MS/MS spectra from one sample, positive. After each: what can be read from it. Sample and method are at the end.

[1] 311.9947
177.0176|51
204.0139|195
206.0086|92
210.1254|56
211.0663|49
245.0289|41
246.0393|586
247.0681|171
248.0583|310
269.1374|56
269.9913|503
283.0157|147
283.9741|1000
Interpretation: Reads as inorganic or metal-containing ion. A better scan would help confirm this. tR 5.3 min. CE 35.

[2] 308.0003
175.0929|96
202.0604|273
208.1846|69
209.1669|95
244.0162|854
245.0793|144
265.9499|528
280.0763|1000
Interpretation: Reads as inorganic or metal-containing ion. A better scan would help confirm this. tR 5.3 min. CE 35.

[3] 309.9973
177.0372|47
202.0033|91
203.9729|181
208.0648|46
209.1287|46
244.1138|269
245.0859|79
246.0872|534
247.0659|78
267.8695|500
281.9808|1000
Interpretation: Reads as inorganic or metal-containing ion. A better scan would help confirm this. tR 5.3 min. CE 35.

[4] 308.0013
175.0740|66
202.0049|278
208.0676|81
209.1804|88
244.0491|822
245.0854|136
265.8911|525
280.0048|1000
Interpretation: Reads as inorganic or metal-containing ion. A better scan would help confirm this. tR 5.4 min. CE 35.

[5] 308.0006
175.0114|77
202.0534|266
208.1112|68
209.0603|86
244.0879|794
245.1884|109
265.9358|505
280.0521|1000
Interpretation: Reads as inorganic or metal-containing ion. A better scan would help confirm this. tR 5.4 min. CE 35.

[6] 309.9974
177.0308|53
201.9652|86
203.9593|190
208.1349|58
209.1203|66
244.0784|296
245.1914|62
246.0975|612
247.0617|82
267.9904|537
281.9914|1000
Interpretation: Reads as inorganic or metal-containing ion. A better scan would help confirm this. tR 5.4 min. CE 35.

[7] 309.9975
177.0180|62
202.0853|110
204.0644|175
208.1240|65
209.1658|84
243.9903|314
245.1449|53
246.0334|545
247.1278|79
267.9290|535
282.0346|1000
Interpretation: Reads as inorganic or metal-containing ion. A better scan would help confirm this. tR 5.3 min. CE 35.

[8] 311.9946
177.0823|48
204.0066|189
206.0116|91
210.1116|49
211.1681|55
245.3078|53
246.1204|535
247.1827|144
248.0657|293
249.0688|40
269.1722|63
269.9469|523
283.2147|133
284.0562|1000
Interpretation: Reads as inorganic or metal-containing ion. A better scan would help confirm this. tR 5.4 min. CE 35.

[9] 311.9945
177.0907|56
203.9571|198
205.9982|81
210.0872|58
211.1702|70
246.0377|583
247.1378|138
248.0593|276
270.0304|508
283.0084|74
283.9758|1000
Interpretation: Reads as inorganic or metal-containing ion. A better scan would help confirm this. tR 5.4 min. CE 35.

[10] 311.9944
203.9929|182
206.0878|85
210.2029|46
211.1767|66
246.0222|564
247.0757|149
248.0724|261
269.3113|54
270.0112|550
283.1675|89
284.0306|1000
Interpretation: Reads as inorganic or metal-containing ion. A better scan would help confirm this. tR 5.4 min. CE 35.

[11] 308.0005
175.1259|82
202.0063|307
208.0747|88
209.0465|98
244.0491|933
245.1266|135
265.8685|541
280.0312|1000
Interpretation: Reads as inorganic or metal-containing ion. A better scan would help confirm this. tR 5.4 min. CE 35.

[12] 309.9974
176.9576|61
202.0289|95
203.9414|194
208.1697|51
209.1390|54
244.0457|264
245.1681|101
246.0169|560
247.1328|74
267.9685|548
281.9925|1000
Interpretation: Reads as inorganic or metal-containing ion. A better scan would help confirm this. tR 5.3 min. CE 35.

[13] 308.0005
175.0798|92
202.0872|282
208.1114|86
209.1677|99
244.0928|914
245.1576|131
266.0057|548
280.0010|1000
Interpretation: Reads as inorganic or metal-containing ion. A better scan would help confirm this. tR 5.3 min. CE 35.

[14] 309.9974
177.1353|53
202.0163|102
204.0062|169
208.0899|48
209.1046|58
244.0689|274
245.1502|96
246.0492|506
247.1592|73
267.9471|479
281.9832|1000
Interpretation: Reads as inorganic or metal-containing ion. A better scan would help confirm this. tR 5.4 min. CE 35.

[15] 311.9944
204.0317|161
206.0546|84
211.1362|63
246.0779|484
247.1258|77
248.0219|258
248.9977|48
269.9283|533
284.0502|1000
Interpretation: Reads as inorganic or metal-containing ion. A better scan would help confirm this. tR 5.3 min. CE 35.

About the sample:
Species named by the depositors: Brassica oleracea var. capitata
Instrument: LTQ-FT (Thermo Fisher Scientific)
Run details: tissue: leaf; cultivar: Satsuki Jouou; organism: Brassica oleracea var. capitata
Dataset: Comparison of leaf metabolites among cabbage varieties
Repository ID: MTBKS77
